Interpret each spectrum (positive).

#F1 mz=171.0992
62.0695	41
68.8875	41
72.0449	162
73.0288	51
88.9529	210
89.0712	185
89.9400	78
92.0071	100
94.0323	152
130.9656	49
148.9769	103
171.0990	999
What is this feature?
No confident formula. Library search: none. RT = 4.3 min

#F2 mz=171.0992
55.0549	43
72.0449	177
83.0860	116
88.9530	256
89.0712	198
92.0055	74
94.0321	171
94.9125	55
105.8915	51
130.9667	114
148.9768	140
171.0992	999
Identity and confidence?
No confident formula. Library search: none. RT = 4.3 min

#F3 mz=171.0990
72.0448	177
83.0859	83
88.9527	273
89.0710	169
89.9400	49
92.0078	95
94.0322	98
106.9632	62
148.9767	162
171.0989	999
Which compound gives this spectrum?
No confident formula. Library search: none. RT = 4.3 min

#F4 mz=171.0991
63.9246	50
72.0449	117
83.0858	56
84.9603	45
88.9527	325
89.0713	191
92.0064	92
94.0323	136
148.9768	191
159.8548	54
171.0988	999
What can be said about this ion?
No confident formula. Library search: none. RT = 4.4 min

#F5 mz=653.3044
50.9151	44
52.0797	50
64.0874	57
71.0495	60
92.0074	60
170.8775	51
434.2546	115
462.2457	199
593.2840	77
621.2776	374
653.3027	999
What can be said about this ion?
Precursor loses CH4O to 621.2776, C2H4O2 to 593.2840. Low-mass fragments fit 71.0495 C4H7O+. Formula candidates: C33H46N2NaO10+ (63% of fragment height). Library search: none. RT = 4.4 min

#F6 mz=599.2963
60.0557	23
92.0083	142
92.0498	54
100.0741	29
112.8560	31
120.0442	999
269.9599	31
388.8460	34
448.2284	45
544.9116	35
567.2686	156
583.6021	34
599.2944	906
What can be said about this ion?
Precursor loses CH4O to 567.2686. Low-mass fragments fit 92.0498 C6H6N+. No confident formula. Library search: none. RT = 4.5 min

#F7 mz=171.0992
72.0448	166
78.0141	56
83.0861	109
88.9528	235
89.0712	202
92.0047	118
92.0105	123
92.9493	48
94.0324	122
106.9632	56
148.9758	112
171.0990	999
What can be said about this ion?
No confident formula. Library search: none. RT = 4.5 min

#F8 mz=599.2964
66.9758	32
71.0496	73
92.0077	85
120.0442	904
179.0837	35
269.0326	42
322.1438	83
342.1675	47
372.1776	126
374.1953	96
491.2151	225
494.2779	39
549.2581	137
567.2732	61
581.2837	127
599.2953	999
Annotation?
Precursor loses H2O to 581.2837. Formula candidates: C32H43N2O9+ (82% of fragment height). Top candidate: [M+H]+ of C32H42N2O9. Assuming C32H43N2O9+: fragments: 581.2837 C32H41N2O8+, 549.2581 C31H37N2O7+, 374.1953 C21H28NO5+, 322.1438 C20H20NO3+, 120.0442 C7H6NO+, 71.0496 C4H7O+. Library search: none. RT = 4.5 min

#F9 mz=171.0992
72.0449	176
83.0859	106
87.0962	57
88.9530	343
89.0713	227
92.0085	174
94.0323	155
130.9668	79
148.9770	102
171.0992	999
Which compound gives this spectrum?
No confident formula. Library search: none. RT = 4.6 min

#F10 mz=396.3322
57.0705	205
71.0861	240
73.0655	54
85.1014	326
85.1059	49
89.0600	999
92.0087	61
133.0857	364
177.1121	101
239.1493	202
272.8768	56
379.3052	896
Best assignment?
Tentatively 2-[2-[2-[2-(2-decoxyethoxy)ethoxy]ethoxy]ethoxy]ethanol, CCCCCCCCCCOCCOCCOCCOCCOCCO or a related isomer (C20H42O6, [M+NH4]+). Confidence 0.51. RT = 4.6 min.
Possible structures for C20H42O6 [M+NH4]+ (probability): 0.51 2-[2-[2-[2-(2-decoxyethoxy)ethoxy]ethoxy]ethoxy]ethanol, CCCCCCCCCCOCCOCCOCCOCCOCCO; 0.06 CCCCC(C)CCCCOCCOCCOCCOCCOCCO; 0.05 CCCCCCC(C)CCOCCOCCOCCOCCOCCO; 0.04 CC(C)CCCCCCCOCCOCCOCCOCCOCCO; 0.04 CCCCCC(C)CCCOCCOCCOCCOCCOCCO; 0.30 none of these
Peaks: 57.0705 C4H9+; 71.0861 C5H11+; 73.0655 C4H9O+; 85.1014 C6H13+; 89.0600 C4H9O2+; 133.0857 C6H13O3+; 177.1121 C8H17O4+; 239.1493 C10H23O6+ loss of C10H23N; 379.3052 C20H43O6+ loss of NH3

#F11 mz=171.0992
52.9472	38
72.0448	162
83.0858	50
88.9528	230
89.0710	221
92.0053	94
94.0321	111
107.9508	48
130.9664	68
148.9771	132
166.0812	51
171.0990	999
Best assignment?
No confident formula. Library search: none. RT = 4.7 min

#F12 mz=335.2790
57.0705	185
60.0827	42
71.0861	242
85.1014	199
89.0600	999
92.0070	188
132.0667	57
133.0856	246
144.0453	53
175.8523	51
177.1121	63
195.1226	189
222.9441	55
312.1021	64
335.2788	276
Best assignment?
Tentatively 2-[2-[2-(2-decoxyethoxy)ethoxy]ethoxy]ethanol, CCCCCCCCCCOCCOCCOCCOCCO or a related isomer (C18H38O5, [M+H]+). Confidence 0.67. RT = 4.7 min.
Possible structures for C18H38O5 [M+H]+ (probability): 0.67 2-[2-[2-(2-decoxyethoxy)ethoxy]ethoxy]ethanol, CCCCCCCCCCOCCOCCOCCOCCO; 0.33 none of these
Peaks: 57.0705 C4H9+; 71.0861 C5H11+; 85.1014 C6H13+; 195.1226 C8H19O5+ loss of C10H20; 335.2788 C18H39O5+ precursor

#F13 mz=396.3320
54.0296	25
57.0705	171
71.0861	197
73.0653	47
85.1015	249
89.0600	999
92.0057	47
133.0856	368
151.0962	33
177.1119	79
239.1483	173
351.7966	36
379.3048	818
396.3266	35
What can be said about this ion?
Tentatively 2-[2-[2-[2-(2-decoxyethoxy)ethoxy]ethoxy]ethoxy]ethanol, CCCCCCCCCCOCCOCCOCCOCCOCCO or a related isomer (C20H42O6, [M+NH4]+). Confidence 0.51. RT = 4.7 min.
Possible structures for C20H42O6 [M+NH4]+ (probability): 0.51 2-[2-[2-[2-(2-decoxyethoxy)ethoxy]ethoxy]ethoxy]ethanol, CCCCCCCCCCOCCOCCOCCOCCOCCO; 0.06 CCCCC(C)CCCCOCCOCCOCCOCCOCCO; 0.05 CCCCCCC(C)CCOCCOCCOCCOCCOCCO; 0.04 CC(C)CCCCCCCOCCOCCOCCOCCOCCO; 0.04 CCCCCC(C)CCCOCCOCCOCCOCCOCCO; 0.30 none of these
Peaks: 57.0705 C4H9+; 71.0861 C5H11+; 73.0653 C4H9O+; 85.1015 C6H13+; 89.0600 C4H9O2+; 133.0856 C6H13O3+; 177.1119 C8H17O4+; 239.1483 C10H23O6+ loss of C10H23N; 379.3048 C20H43O6+ loss of NH3

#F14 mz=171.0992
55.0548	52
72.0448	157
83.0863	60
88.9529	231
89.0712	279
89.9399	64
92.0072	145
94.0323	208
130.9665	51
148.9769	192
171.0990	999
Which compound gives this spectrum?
No confident formula. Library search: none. RT = 4.7 min

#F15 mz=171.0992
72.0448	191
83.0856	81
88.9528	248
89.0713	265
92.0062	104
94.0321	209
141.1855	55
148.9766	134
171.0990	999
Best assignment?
No confident formula. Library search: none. RT = 4.8 min

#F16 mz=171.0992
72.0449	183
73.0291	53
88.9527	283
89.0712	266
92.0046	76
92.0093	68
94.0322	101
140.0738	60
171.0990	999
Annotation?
No confident formula. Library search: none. RT = 4.8 min

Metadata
Acquired on: LTQ Orbitrap
Run type: standard
Material: pure plant-isolated natural compound
Method: positive mode, LTQ Orbitrap
Data set: MSMS-Chooser-[PF017811-01]
